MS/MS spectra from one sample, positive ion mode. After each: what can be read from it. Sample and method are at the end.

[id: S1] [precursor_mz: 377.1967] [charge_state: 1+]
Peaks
57.0691 ... 0.38 [C4H9+]
79.0539 ... 0.31 [C6H7+]
81.0698 ... 0.26 [C6H9+]
83.0487 ... 0.79 [C5H7O+]
91.0537 ... 0.26 [C7H7+]
93.0327 ... 0.24 [C6H5O+]
95.0495 ... 0.50 [C6H7O+]
105.0693 ... 0.28 [C8H9+]
109.0665 ... 0.33
121.0637 ... 0.58 [C8H9O+]
139.0382 ... 1.00 [C7H7O3+]
140.0477 ... 0.25
167.0696 ... 0.40 [C9H11O3+]
231.1014 ... 0.28 [C14H15O3+]
ID: C21H29O6+; most likely C21H28O6 as [M+H]+. No structure assigned. RT 351 s.

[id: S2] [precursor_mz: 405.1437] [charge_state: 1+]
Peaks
159.1168 ... 0.03 [C12H15+]
162.0157 ... 0.07 [C6H5NNaO3+]
184.0757 ... 0.03 [C12H10NO+]
202.0483 ... 0.04
203.0551 ... 0.40 [C9H10NNaO3+•]
204.0632 ... 0.53 [C9H11NNaO3+]
205.0669 ... 0.04
206.0583 ... 0.03
207.0658 ... 0.13 [C11H11O4+]
219.0985 ... 0.02 [C11H16NaO3+]
248.1018 ... 0.02
305.1543 ... 0.02
387.1331 ... 0.21 [C21H20N2NaO4+]
405.1422 ... 1.00 [C21H22N2NaO5+ (precursor)]
ID: Tentative composition C21H22N2NaO5+. This scan alone may not settle the call. RT 352 s.

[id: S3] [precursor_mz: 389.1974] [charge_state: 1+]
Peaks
43.0170 ... 1.00 [C2H3O+]
60.0441 ... 0.35
71.0486 ... 0.21 [C4H7O+]
79.0539 ... 0.67 [C6H7+]
81.0698 ... 0.26 [C6H9+]
83.0484 ... 0.64 [C5H7O+]
91.0535 ... 0.29 [C7H7+]
95.0492 ... 0.22 [C6H7O+]
95.0852 ... 0.39 [C7H11+]
132.0575 ... 0.24 [C9H8O+•]
141.0691 ... 0.32 [C11H9+]
143.0844 ... 0.20 [C11H11+]
157.0994 ... 0.24
171.0810 ... 0.29 [C12H11O+]
ID: [M+H]+ of C22H28O6; best candidate, uncertain: 7-desmethylcitreoviridin, COc1cc(=O)oc(C=CC=CC=CC=CC2(C)OC(C)C(C)(O)C2O)c1C. RT 353 s.
Chance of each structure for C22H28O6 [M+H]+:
  7-desmethylcitreoviridin, COc1cc(=O)oc(C=CC=CC=CC=CC2(C)OC(C)C(C)(O)C2O)c1C 55%
  none of these 45%

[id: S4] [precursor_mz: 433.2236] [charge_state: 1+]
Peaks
79.0537 ... 0.24 [C6H7+]
91.0534 ... 0.24 [C7H7+]
95.0482 ... 0.15 [C6H7O+]
97.0646 ... 1.00 [C6H9O+]
117.0699 ... 0.15 [C9H9+]
119.0486 ... 0.32 [C8H7O+]
125.0583 ... 0.19 [C7H9O2+]
125.0961 ... 0.30 [C8H13O+]
137.0591 ... 0.15 [C8H9O2+]
142.0772 ... 0.23 [C11H10+•]
143.0854 ... 0.15 [C11H11+]
147.0430 ... 0.16 [C9H7O2+]
157.1005 ... 0.27 [C12H13+]
185.0958 ... 0.30 [C13H13O+]
ID: Tentative composition C24H33O7+. RT 353 s.
Chance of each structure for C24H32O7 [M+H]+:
  Etiproston, O=C(O)CCCC=CCC1C(O)CC(O)C1C=CC1(COc2ccccc2)OCCO1 46%
  none of these 54%

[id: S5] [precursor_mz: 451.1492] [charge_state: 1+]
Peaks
165.0155 ... 0.06 [C6H6NaO4+]
291.1106 ... 0.08
309.1215 ... 1.00
419.1215 ... 0.43 [C21H20N2NaO6+]
451.1490 ... 0.38 [C22H24N2NaO7+ (precursor)]
ID: Tentative composition C22H24N2NaO7+. RT 354 s.

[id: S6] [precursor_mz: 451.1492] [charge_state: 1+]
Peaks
110.9744 ... 0.03
165.0153 ... 0.10 [C6H6NaO4+]
281.1266 ... 0.03
291.1096 ... 0.94 [C16H16N2NaO2+]
309.1209 ... 1.00
419.1191 ... 0.08 [C21H20N2NaO6+]
ID: C22H24N2NaO7+; most likely C22H24N2O7 as [M+Na]+. No structure assigned. RT 354 s.

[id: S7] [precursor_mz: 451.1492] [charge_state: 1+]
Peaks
291.1096 ... 0.12 [C16H16N2NaO2+]
309.1218 ... 1.00
351.1290 ... 0.04
419.1212 ... 0.41 [C21H20N2NaO6+]
451.1483 ... 0.39 [C22H24N2NaO7+ (precursor)]
ID: Tentative composition C22H24N2NaO7+. RT 356 s.

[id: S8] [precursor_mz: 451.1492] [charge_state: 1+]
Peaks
165.0157 ... 0.01 [C6H6NaO4+]
291.1100 ... 0.01 [C16H16N2NaO2+]
309.1212 ... 0.18
310.1244 ... 0.02
409.0843 ... 0.01
419.1206 ... 0.10 [C21H20N2NaO6+]
451.1477 ... 1.00 [C22H24N2NaO7+ (precursor)]
ID: Tentative composition C22H24N2NaO7+. RT 358 s.

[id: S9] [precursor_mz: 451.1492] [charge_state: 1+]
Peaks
159.0805 ... 0.03
165.0153 ... 0.11 [C6H6NaO4+]
184.0757 ... 0.04
244.0554 ... 0.05
281.1244 ... 0.10 [C15H18N2NaO2+]
291.1103 ... 0.96
309.1212 ... 1.00
375.1307 ... 0.04
401.1092 ... 0.07
419.1211 ... 0.07 [C21H20N2NaO6+]
ID: C22H24N2NaO7+; most likely C22H24N2O7 as [M+Na]+. No structure assigned. RT 358 s.

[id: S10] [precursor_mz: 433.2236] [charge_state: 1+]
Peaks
73.0646 ... 0.07 [C4H9O+]
123.0792 ... 0.07 [C8H11O+]
125.0581 ... 0.14
181.0854 ... 0.13 [C10H13O3+]
191.0687 ... 0.09 [C11H11O3+]
201.0888 ... 0.07
207.1003 ... 0.07 [C12H15O3+]
217.0864 ... 0.08 [C13H13O3+]
245.1175 ... 0.21 [C15H17O3+]
271.1317 ... 0.20 [C17H19O3+]
273.1112 ... 0.52 [C16H17O4+]
275.1278 ... 0.14 [C16H19O4+]
313.1454 ... 0.11
433.2218 ... 1.00 [C24H33O7+ (precursor)]
ID: Tentative composition C24H33O7+. This scan alone may not settle the call. RT 358 s.
Chance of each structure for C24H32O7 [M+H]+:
  Etiproston, O=C(O)CCCC=CCC1C(O)CC(O)C1C=CC1(COc2ccccc2)OCCO1 18%
  none of these 82%

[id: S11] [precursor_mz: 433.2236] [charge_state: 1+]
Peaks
43.0168 ... 0.62 [C2H3O+]
81.0679 ... 0.50
83.0481 ... 0.60 [C5H7O+]
95.0487 ... 0.59 [C6H7O+]
107.0479 ... 0.44 [C7H7O+]
109.0634 ... 0.69 [C7H9O+]
110.0292 ... 0.43
119.0857 ... 0.50 [C9H11+]
131.0847 ... 1.00 [C10H11+]
158.1077 ... 0.58 [C12H14+•]
165.0909 ... 0.56 [C10H13O2+]
185.0946 ... 0.69 [C13H13O+]
187.0748 ... 0.39 [C12H11O2+]
224.0386 ... 0.39
ID: Tentative composition C24H33O7+. RT 358 s.
Chance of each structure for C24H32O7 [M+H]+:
  Etiproston, O=C(O)CCCC=CCC1C(O)CC(O)C1C=CC1(COc2ccccc2)OCCO1 25%
  none of these 75%

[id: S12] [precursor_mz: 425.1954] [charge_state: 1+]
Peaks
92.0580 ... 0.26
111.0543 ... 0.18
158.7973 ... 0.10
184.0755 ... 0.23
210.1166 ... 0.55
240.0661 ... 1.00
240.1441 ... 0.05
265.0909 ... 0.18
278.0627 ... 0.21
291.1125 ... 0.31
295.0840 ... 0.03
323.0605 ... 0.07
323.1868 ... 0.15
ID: Composition C23H30NaO6+; not identified further. Another ion of the same compound would help confirm this. Some main peaks are unassigned, so the spectrum may be mixed. RT 360 s.

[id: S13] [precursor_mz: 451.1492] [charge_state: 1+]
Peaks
238.0738 ... 0.01
291.1075 ... 0.01
309.1214 ... 0.16
313.1408 ... 0.02
325.1532 ... 0.01
350.1453 ... 0.01
351.1341 ... 0.01 [C20H19N2O4+]
363.0814 ... 0.01
392.8871 ... 0.01
410.0847 ... 0.01
419.1203 ... 0.17 [C21H20N2NaO6+]
433.1723 ... 0.01
434.2227 ... 0.04
451.1476 ... 1.00 [C22H24N2NaO7+ (precursor)]
ID: Tentative composition C22H24N2NaO7+. RT 360 s.

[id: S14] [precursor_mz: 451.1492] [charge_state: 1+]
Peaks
165.0156 ... 0.07 [C6H6NaO4+]
186.2203 ... 0.03
274.1117 ... 0.03
281.0367 ... 0.03
291.1103 ... 0.06
309.1212 ... 1.00
310.1224 ... 0.05
351.1297 ... 0.07 [C18H20N2NaO4+]
419.1206 ... 0.49 [C21H20N2NaO6+]
451.1467 ... 0.43 [C22H24N2NaO7+ (precursor)]
ID: Tentative composition C22H24N2NaO7+. RT 361 s.

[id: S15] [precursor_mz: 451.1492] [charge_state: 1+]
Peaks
74.0970 ... 0.06 [C4H12N+]
81.0697 ... 0.08 [C6H9+]
123.0792 ... 0.06 [C8H11O+]
130.0697 ... 0.08
134.0570 ... 0.08 [C6H9NNaO+]
165.0151 ... 0.05 [C6H6NaO4+]
196.0815 ... 0.05 [C6H14NO6+]
244.0553 ... 0.11
281.1237 ... 0.07 [C15H18N2NaO2+]
291.1095 ... 0.96 [C16H16N2NaO2+]
309.1218 ... 1.00
317.0900 ... 0.12
391.1286 ... 0.10 [C22H19N2O5+]
419.1211 ... 0.14 [C21H20N2NaO6+]
ID: C22H24N2NaO7+; most likely C22H24N2O7 as [M+Na]+. No structure assigned. RT 361 s.

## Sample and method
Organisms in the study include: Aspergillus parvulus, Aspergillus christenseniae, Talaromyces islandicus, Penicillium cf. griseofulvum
Acquired on: 6545 Q-TOF LC/MS
Title: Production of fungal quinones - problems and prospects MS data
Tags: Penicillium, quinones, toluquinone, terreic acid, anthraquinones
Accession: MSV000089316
